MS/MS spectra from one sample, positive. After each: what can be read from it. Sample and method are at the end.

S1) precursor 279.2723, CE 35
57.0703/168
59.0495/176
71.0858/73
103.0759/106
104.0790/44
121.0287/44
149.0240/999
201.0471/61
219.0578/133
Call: The ion is C15H36NO3+. What was isolated is the M+1 isotope of that ion. The spectrum may be mixed. Eluted at 11.9 min.

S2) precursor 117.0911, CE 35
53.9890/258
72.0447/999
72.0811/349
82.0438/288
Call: Ion formula probably C6H13O2+. Some main peaks are unassigned, so the spectrum may be mixed. Eluted at 11.8 min.

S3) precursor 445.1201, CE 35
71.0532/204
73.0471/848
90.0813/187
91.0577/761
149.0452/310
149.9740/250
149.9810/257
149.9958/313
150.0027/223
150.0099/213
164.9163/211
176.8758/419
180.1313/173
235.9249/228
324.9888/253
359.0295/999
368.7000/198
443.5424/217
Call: Likely siloxane background ion. Estimated probability 0.95. Eluted at 11.8 min.

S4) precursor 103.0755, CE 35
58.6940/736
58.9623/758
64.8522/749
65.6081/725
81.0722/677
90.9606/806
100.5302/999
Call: Ion formula probably C5H11O2+. May be an in-source fragment. Some main peaks are unassigned, so the spectrum may be mixed. Eluted at 11.8 min.

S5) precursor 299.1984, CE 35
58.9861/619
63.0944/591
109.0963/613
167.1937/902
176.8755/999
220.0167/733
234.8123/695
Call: The ion is C15H32KO3+. Another ion of the same compound would help confirm this. Some main peaks are unassigned, so the spectrum may be mixed. Eluted at 11.8 min.

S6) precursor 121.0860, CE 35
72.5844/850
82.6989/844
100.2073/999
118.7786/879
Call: Ion formula probably C5H13O3+. A better scan would help confirm this. Some main peaks are unassigned, so the spectrum may be mixed. Eluted at 11.8 min.

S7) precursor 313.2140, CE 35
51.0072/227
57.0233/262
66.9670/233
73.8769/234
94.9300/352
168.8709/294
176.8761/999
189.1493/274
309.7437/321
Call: The ion is C16H34KO3+. Another ion of the same compound would help confirm this. Some main peaks are unassigned, so the spectrum may be mixed. Eluted at 11.9 min.

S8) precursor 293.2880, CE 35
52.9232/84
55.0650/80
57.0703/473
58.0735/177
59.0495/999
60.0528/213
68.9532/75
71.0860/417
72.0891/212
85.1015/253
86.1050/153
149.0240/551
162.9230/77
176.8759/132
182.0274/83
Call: Likely formula C16H34O3 ([M+NH4]+, ion C16H38NO3+). What was isolated is the M+1 isotope of that ion. Estimated probability 0.89. Eluted at 11.9 min.

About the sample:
Source: Vibrio cholerae
Acquired on: Thermo Fusion Orbitrap
Method: hilic pos
Strain: N16961 background
Material: bacterial cells
Run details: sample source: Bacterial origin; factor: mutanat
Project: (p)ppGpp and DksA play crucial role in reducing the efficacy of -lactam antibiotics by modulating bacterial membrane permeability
